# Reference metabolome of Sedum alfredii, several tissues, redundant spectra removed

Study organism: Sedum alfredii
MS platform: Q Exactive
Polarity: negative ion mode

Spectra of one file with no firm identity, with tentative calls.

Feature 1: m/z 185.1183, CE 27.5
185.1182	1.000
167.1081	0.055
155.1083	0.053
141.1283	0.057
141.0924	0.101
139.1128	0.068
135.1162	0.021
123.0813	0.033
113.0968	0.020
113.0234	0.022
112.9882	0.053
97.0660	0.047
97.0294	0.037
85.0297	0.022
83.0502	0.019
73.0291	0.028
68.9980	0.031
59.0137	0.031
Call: Mass differences fit H2O to 167.1081, CH2O to 155.1083, CO2 to 141.1283, CH2O2 to 139.1128. Low-mass fragments fit 155.1083 C9H15O2-, 141.0924 C8H13O2-, 139.1128 C9H15O-, 97.0660 C6H9O-, 97.0294 C5H5O2-, 85.0297 C4H5O2-, 83.0502 C5H7O-, 59.0137 C2H3O2-.

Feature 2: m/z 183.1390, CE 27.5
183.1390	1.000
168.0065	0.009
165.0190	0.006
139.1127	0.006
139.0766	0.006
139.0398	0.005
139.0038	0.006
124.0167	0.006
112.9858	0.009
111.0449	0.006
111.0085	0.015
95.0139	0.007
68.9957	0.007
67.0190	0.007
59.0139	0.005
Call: Likely formula C11H20O2 ([M-H]-, ion C11H19O2-).

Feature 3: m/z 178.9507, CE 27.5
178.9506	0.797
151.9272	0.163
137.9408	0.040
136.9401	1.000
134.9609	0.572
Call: Reads as inorganic or metal-containing ion. (p = 0.80)

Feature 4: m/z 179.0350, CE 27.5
179.0350	0.195 C9H7O4- precursor
135.0453	1.000 C8H7O2-
134.0375	0.059
Call: [M-H]- of C9H8O4, probably Caffeic acid, O=C(O)C=Cc1ccc(O)c(O)c1. Class: Cinnamic acids and derivatives. (p = 0.87).
Structure candidates for C9H8O4 [M-H]-, most likely first: Caffeic acid, O=C(O)C=Cc1ccc(O)c(O)c1: 0.87 | none of these: 0.13

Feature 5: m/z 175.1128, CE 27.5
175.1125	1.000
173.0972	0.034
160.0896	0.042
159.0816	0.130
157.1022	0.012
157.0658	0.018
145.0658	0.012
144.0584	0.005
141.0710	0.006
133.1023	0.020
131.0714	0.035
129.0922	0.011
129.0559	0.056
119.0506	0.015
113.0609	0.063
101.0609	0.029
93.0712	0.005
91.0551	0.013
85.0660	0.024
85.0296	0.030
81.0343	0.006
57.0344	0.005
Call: Likely formula C12H16O ([M-H]-, ion C12H15O-).

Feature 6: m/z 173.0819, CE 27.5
173.0818	0.663 C8H13O4- precursor
155.0713	0.224 C8H11O3-
131.0827	0.052
129.0191	0.036
125.9958	0.052
113.0609	0.056 C6H9O2-
111.0817	0.100 C7H11O-
111.0453	0.097 C6H7O2-
111.0089	0.170 C5H3O3-
101.0608	0.532 C5H9O2-
99.0452	0.055 C5H7O2-
99.0091	0.045 C4H3O3-
93.0346	0.388 C6H5O-
85.0295	0.159 C4H5O2-
83.0502	0.123 C5H7O-
73.0294	0.055 C3H5O2-
71.0502	0.196 C4H7O-
71.0138	0.493 C3H3O2-
69.0345	0.041 C4H5O-
67.0189	0.098 C4H3O-
59.0138	1.000 C2H3O2-
57.0345	0.048 C3H5O-
Call: Best ion formula, uncertain: C8H13O4-. This spectrum alone may not be enough to confirm it. (p = 0.76)

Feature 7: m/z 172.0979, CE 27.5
172.0978	0.182 C8H14NO3- precursor
130.0874	1.000 C6H12NO2-
128.1080	0.046 C7H14NO-
Call: [M-H]- of C8H15NO3; a weak lead is N-acetyl-l-leucine, CC(=O)NC(CC(C)C)C(=O)O or something close to it. Class: Carboxylic acids and derivatives. (p = 0.52).
Structure candidates for C8H15NO3 [M-H]-, most likely first: N-acetyl-l-leucine, CC(=O)NC(CC(C)C)C(=O)O: 0.52 | N-Acetyl-allo-isoleucine, CCC(C)C(NC(C)=O)C(=O)O: 0.19 | none of these: 0.29

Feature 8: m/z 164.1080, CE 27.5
164.1079	0.660 C10H14NO- precursor
150.0322	0.724
136.0775	0.043 C8H10NO-
135.0690	1.000 C8H9NO-•
122.0375	0.055
121.0295	0.134
120.0535	0.071
Call: Likely formula C10H15NO ([M-H]-, ion C10H14NO-). (p = 0.83).
Structure candidates for C10H15NO [M-H]-, most likely first: 3-(diethylamino)phenol, CCN(CC)c1cccc(O)c1: 0.12 | none of these: 0.88

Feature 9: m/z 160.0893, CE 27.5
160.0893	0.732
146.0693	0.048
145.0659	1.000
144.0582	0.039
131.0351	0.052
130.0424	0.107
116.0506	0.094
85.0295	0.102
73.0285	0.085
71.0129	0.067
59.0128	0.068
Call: Low-mass fragments fit 145.0659 C10H9O-, 116.0506 C8H6N-.

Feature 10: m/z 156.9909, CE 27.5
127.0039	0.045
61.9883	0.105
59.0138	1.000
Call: Mass differences fit H3PO4 to 59.0138. Low-mass fragments fit 59.0138 C2H3O2-.

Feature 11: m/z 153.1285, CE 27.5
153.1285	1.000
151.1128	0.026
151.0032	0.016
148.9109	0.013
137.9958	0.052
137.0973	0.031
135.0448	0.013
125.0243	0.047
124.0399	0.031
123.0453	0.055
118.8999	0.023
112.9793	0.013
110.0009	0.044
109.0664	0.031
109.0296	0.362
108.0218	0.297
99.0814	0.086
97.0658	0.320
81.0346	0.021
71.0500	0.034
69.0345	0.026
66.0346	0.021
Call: Likely formula C10H18O ([M-H]-, ion C10H17O-).

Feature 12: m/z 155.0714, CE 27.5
155.0715	0.138 C8H11O3- precursor
140.0116	0.118
127.0767	0.155 C7H11O2-
125.0608	0.155 C7H9O2-
114.0561	0.384
113.0609	0.079 C6H9O2-
113.0245	0.060 C5H5O3-
112.0405	1.000
111.0452	0.125 C6H7O2-
111.0089	0.112 C5H3O3-
107.0503	0.431 C7H7O-
99.0815	0.193 C6H11O-
97.0659	0.077 C6H9O-
97.0172	0.069
95.0503	0.226 C6H7O-
94.0298	0.071
86.0011	0.068
84.0455	0.169
83.0502	0.106 C5H7O-
83.0139	0.264 C4H3O2-
71.0137	0.069 C3H3O2-
59.0138	0.308 C2H3O2-
Call: Composition C8H11O3-; not identified further. (p = 1.00)

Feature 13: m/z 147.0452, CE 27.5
147.0452	1.000 C9H7O2- precursor
129.0347	0.030 C9H5O-
119.0502	0.063 C8H7O-
99.0088	0.021
93.0345	0.009 C6H5O-
89.0246	0.005
87.0084	0.005
85.0294	0.009
84.9930	0.008
75.0088	0.006
71.0138	0.030 C3H3O2-
61.9883	0.066
59.0137	0.021 C2H3O2-
Call: Composition C9H7O2-; not identified further. (p = 1.00)

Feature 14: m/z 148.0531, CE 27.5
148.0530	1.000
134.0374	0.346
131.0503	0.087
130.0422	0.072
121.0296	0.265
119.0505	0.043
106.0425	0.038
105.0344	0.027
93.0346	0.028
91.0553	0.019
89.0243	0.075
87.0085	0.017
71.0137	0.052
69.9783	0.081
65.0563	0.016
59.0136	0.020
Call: Mass differences fit H2O to 130.0422, C2H2O to 106.0425. Low-mass fragments fit 131.0503 C9H7O-, 93.0346 C6H5O-, 91.0553 C7H7-.

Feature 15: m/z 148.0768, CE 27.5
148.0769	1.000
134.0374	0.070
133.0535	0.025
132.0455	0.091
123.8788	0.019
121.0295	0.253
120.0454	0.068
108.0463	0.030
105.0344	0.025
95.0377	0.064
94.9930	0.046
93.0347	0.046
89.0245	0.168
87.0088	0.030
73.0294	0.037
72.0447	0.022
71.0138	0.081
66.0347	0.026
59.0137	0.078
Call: Best ion formula, uncertain: C9H10NO-.

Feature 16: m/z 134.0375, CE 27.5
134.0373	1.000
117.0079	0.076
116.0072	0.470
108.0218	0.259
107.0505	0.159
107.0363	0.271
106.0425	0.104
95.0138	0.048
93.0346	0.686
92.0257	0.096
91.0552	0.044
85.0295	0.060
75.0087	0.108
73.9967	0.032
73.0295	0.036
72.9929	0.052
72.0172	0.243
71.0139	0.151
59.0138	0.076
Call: Mass differences fit CO to 106.0425. Low-mass fragments fit 95.0138 C5H3O2-, 93.0346 C6H5O-, 92.0257 C4H2N3-.

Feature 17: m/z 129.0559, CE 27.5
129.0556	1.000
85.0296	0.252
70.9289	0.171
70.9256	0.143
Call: Likely formula C6H10O3 ([M-H]-, ion C6H9O3-).

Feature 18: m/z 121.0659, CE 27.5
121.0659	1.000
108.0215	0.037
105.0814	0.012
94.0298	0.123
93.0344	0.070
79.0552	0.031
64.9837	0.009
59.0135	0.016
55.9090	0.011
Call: Composition C8H9O-; not identified further.

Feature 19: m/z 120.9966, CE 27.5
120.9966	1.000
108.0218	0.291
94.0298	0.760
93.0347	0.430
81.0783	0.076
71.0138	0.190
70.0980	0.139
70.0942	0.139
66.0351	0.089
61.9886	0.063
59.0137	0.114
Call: Low-mass fragments fit 71.0138 C3H3O2-, 59.0137 C2H3O2-.

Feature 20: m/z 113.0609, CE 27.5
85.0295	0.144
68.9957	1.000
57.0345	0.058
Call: Likely formula C6H10O2 ([M-H]-, ion C6H9O2-). Much of the strong signal is not assigned to this ion.

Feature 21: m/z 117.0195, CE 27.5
117.0194	0.177 C4H5O4- precursor
99.0088	0.084 C4H3O3-
73.0295	1.000 C3H5O2-
Call: [M-H]- of C4H6O4, probably Succinic acid, O=C(O)CCC(=O)O. (p = 0.73).
Structure candidates for C4H6O4 [M-H]-, most likely first: Succinic acid, O=C(O)CCC(=O)O: 0.73 | none of these: 0.27

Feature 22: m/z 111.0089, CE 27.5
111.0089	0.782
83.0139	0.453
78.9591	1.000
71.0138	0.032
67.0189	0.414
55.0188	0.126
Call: Likely formula C5H4O3 ([M-H]-, ion C5H3O3-).
